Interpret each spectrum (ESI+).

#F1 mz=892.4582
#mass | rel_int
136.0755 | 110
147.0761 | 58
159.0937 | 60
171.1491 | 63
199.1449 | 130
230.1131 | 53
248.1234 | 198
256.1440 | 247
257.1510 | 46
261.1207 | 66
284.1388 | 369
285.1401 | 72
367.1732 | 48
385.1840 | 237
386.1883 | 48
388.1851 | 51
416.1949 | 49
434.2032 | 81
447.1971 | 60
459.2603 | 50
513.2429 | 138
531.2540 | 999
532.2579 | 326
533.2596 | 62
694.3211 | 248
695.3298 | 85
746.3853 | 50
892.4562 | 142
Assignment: Likely CC(C)C(N)C(=O)NC(C(=O)NC(Cc1ccc(O)cc1)C(=O)N1CCCC1C(=O)NC(Cc1c[nH]c2ccccc12)C(=O)NC(C(=O)NC(CCC(N)=O)C(=O)O)C(C)O)C(C)C or a close isomer (C44H61N9O11, [M+H]+). Class: Polypeptides. This scan alone may not settle the call. Observed at 3.4 min.
Ranked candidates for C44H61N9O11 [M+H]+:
- 72% CC(C)C(N)C(=O)NC(C(=O)NC(Cc1ccc(O)cc1)C(=O)N1CCCC1C(=O)NC(Cc1c[nH]c2ccccc12)C(=O)NC(C(=O)NC(CCC(N)=O)C(=O)O)C(C)O)C(C)C
- 28% something else

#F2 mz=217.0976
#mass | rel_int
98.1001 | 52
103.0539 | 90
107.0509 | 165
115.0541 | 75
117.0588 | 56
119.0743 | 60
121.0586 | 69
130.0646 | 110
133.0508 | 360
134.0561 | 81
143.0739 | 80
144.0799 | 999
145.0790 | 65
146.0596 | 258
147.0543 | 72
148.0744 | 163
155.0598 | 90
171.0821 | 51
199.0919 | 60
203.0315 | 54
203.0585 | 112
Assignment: C12H13N2O2+; most likely C12H12N2O2 as [M+H]+. No structure assigned. Observed at 1.4 min.

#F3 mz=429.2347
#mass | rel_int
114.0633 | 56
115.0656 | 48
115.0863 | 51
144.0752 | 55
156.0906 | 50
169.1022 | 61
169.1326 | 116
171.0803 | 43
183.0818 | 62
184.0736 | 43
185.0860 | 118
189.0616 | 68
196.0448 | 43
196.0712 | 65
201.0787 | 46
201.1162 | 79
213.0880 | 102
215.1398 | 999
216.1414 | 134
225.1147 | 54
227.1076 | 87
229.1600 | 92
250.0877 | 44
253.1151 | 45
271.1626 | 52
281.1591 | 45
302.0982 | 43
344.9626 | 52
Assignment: C19H33N4O7+; most likely C19H32N4O7 as [M+H]+. No structure assigned. Class: Polypeptides. This scan alone may not settle the call. Observed at 1.6 min.
Ranked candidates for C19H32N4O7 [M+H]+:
- 11% CC(C)C(N)C(=O)NC(CC(=O)O)C(=O)N1CCCC1C(=O)NC(C(=O)O)C(C)C (in silico)
- 89% something else

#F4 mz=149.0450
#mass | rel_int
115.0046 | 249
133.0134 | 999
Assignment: Tentative composition C6H13S2+. This scan alone may not settle the call. Observed at 3.2 min.

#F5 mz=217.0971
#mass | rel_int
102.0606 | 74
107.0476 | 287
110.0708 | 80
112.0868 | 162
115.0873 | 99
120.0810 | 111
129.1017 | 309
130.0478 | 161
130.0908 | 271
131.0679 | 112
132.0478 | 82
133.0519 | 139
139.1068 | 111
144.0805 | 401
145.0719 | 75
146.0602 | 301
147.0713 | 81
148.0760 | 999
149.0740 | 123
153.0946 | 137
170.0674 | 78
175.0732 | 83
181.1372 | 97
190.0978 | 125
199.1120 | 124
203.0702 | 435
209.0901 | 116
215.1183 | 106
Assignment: Tentative composition C12H13N2O2+. Observed at 3.4 min.

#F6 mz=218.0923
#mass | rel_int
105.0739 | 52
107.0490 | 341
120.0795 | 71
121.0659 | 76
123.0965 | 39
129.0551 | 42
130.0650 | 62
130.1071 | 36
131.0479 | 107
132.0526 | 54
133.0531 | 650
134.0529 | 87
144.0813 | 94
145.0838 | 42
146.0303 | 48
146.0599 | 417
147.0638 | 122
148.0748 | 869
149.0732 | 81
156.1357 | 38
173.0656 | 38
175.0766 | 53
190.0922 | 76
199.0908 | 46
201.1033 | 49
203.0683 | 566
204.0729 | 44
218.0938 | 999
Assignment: Peaks explained: 148.0748 C9H10NO+, 146.0599 C9H8NO+, 144.0813 C10H10N+, 121.0659 C8H9O+, 120.0795 C8H10N+, 107.0490 C7H7O+. C11H12N3O2+; most likely C11H11N3O2 as [M+H]+. No structure assigned. Class: Carboxylic acids and derivatives. Observed at 3.4 min.
Ranked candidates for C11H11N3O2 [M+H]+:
- 37% CN1C(=N)NC(=O)C1=Cc1ccc(O)cc1
- 63% something else

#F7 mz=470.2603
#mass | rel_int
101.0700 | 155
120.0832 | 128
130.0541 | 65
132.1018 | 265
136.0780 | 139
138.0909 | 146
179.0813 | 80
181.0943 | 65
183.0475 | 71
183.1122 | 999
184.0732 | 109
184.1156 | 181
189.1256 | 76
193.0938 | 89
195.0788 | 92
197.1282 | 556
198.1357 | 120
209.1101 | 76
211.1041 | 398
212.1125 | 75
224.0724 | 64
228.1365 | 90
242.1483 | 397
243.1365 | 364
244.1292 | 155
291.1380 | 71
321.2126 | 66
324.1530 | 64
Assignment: Assigned ions: 197.1282 C10H17N2O2+, 183.1122 C9H15N2O2+. C21H36N5O7+; most likely C21H35N5O7 as [M+H]+. No structure assigned. Observed at 3.2 min.
Ranked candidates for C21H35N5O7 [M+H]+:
- 8% CC(C)CC(NC(=O)C(CCC(N)=O)NC(=O)C(NC(=O)C1CCC(=O)N1)C(C)C)C(=O)O (in silico)
- 7% CCC(C)C(NC(=O)C(CCC(N)=O)NC(=O)C(NC(=O)C1CCC(=O)N1)C(C)C)C(=O)O (in silico)
- 85% something else

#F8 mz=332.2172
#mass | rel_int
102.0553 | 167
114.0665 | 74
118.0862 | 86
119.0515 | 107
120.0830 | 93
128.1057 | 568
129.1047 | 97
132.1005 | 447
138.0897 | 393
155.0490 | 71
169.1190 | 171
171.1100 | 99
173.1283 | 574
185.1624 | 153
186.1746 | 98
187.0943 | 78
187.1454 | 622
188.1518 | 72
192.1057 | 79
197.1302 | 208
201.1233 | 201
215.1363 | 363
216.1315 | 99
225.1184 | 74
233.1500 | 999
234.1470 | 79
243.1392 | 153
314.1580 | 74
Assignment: Main product ions: 233.1500 C10H21N2O4+, 187.1454 C9H19N2O2+, 173.1283 C8H17N2O2+, 128.1057 C7H14NO+. Tentative composition C15H30N3O5+. Observed at 2.6 min.
Ranked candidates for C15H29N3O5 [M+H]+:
- 4% Val-Thr-Ile, CCC(C)C(NC(=O)C(NC(=O)C(N)C(C)C)C(C)O)C(=O)O
- 4% Thr-Val-Leu, CC(C)CC(NC(=O)C(NC(=O)C(N)C(C)O)C(C)C)C(=O)O
- 3% Val-Thr-Leu, CC(C)CC(NC(=O)C(NC(=O)C(N)C(C)C)C(C)O)C(=O)O
- 89% something else

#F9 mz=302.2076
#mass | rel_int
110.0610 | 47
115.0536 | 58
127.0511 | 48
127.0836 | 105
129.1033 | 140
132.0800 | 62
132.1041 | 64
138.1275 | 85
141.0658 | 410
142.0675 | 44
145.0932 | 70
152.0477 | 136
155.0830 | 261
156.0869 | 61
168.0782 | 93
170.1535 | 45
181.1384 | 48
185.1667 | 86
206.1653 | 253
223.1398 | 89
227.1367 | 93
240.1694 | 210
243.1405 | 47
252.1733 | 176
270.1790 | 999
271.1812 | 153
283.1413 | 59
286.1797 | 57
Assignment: Low-mass fragments fit 138.1275 C9H16N+, 129.1033 C6H13N2O+. Observed at 3.2 min.

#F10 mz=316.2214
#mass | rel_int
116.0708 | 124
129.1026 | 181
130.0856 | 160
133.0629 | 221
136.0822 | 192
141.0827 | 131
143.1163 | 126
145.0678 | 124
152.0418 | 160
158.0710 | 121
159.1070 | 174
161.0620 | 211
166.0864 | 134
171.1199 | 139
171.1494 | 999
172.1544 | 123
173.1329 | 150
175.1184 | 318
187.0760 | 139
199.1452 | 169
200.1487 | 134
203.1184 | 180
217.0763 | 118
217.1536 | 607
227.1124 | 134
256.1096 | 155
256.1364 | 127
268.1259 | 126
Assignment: Tentative composition C15H30N3O4+. Observed at 3.4 min.
Ranked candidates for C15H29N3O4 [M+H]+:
- 40% CC(C)C(N)C(=O)NC(C(=O)NC(C(=O)O)C(C)C)C(C)C
- 60% something else

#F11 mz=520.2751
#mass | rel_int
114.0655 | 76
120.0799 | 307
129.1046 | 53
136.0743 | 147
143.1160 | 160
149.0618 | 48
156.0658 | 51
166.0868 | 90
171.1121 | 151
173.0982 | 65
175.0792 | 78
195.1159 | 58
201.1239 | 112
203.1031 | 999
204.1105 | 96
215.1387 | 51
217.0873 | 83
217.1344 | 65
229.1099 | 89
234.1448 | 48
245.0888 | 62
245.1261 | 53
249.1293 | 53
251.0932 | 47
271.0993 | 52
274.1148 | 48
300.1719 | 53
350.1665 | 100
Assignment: C25H38N5O7+; most likely C25H37N5O7 as [M+H]+. No structure assigned. Class: Polypeptides. This scan alone may not settle the call. Observed at 2.9 min.

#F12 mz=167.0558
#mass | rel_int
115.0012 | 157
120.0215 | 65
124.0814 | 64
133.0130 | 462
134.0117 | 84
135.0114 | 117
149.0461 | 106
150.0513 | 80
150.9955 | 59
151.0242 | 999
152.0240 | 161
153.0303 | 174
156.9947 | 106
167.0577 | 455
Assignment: Losses from the precursor: H2O to 149.0461. Observed at 3.2 min.

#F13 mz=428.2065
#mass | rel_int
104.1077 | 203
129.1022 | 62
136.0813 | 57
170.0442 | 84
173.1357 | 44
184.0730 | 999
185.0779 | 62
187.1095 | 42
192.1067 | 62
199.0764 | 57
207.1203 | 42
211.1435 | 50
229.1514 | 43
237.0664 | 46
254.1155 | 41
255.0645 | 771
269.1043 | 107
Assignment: A weak lead: LPC 9:1;O2, C17H34NO9P, [M+H]+. This scan alone may not settle the call. Observed at 2.9 min.

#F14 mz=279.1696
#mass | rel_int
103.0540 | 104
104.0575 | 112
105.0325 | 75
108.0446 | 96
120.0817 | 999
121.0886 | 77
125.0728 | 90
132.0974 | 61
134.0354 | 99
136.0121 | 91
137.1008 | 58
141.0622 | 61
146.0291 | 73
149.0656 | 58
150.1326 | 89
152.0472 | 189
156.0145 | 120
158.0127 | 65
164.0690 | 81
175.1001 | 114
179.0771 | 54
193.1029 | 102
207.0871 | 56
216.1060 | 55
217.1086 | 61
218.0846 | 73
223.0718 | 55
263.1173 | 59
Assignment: Fragment formulas: 120.0817 C8H10N+, 108.0446 C6H6NO+, 103.0540 C8H7+. C15H23N2O3+; most likely C15H22N2O3 as [M+H]+. No structure assigned. Class: Carboxylic acids and derivatives. Observed at 3.0 min.
Ranked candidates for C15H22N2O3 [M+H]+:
- 12% H-Phe-Leu-OH, CC(C)CC(NC(=O)C(N)Cc1ccccc1)C(=O)O
- 4% Phenylalanylisoleucine, CCC(C)C(NC(=O)C(N)Cc1ccccc1)C(=O)O
- 84% something else

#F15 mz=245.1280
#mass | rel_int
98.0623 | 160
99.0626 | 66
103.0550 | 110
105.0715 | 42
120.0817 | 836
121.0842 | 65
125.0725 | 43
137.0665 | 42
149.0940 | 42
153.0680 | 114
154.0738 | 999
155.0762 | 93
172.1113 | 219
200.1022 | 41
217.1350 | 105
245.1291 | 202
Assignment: Losses from the precursor: CO to 217.1350. Likely cyclo(L-Phe-D-Pro), O=C1NC(Cc2ccccc2)C(=O)N2CCCC12 or a close isomer (C14H16N2O2, [M+H]+). Class: Carboxylic acids and derivatives. This scan alone may not settle the call. Observed at 3.1 min.
Ranked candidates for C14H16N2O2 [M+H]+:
- 75% cyclo(L-Phe-D-Pro), O=C1NC(Cc2ccccc2)C(=O)N2CCCC12
- 25% something else

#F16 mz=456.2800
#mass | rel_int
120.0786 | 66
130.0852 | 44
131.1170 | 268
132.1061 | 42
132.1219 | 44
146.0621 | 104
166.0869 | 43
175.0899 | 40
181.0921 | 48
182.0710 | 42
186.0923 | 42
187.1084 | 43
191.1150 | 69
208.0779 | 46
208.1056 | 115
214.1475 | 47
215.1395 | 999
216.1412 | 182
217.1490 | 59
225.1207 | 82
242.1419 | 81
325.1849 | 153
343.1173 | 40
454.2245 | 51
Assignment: Tentative composition C21H38N5O6+. The call may need more than this one scan. Observed at 2.3 min.

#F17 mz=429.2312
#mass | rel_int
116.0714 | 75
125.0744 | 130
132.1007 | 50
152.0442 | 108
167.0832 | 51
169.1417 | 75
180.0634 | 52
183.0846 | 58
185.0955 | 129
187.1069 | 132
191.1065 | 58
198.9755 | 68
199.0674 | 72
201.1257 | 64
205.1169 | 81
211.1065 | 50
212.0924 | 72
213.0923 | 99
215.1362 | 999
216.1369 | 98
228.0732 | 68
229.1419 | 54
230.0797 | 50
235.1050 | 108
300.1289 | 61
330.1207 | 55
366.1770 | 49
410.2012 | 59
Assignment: Tentative composition C19H33N4O7+. This scan alone may not settle the call. Much of the strong signal is not assigned to this ion. Observed at 1.1 min.

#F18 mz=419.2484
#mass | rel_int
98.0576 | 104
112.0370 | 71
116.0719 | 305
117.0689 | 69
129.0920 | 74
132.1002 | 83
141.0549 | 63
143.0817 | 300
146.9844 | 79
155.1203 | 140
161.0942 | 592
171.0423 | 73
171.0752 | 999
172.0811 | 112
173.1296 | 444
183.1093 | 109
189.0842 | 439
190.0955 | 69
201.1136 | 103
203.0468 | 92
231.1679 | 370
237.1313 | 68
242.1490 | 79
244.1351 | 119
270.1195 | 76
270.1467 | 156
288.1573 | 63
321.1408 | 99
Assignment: Assigned ions: 173.1296 C8H17N2O2+, 171.0752 C7H11N2O3+, 143.0817 C6H11N2O2+. [M+H]+ of C18H34N4O7; a weak lead is CC(C)CC(NC(=O)C(NC(=O)C(NC(=O)C(N)CO)C(C)O)C(C)C)C(=O)O or something close to it. Observed at 2.4 min.
Ranked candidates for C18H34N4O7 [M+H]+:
- 14% CC(C)CC(NC(=O)C(NC(=O)C(NC(=O)C(N)CO)C(C)O)C(C)C)C(=O)O
- 4% CCC(C)C(NC(=O)C(NC(=O)C(NC(=O)C(N)CO)C(C)O)C(C)C)C(=O)O (in silico)
- 82% something else

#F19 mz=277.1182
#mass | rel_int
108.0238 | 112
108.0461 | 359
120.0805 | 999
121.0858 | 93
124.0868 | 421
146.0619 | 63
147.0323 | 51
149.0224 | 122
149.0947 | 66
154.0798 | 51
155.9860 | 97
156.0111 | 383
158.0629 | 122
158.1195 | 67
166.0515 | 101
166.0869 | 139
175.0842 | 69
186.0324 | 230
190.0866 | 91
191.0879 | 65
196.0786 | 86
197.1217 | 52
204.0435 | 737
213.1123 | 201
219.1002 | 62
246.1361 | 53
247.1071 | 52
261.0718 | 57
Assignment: Tentative composition C14H17N2O4+. This scan alone may not settle the call. Observed at 2.8 min.

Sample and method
Source given for the study: animalia
Instrument: maXis
Preparation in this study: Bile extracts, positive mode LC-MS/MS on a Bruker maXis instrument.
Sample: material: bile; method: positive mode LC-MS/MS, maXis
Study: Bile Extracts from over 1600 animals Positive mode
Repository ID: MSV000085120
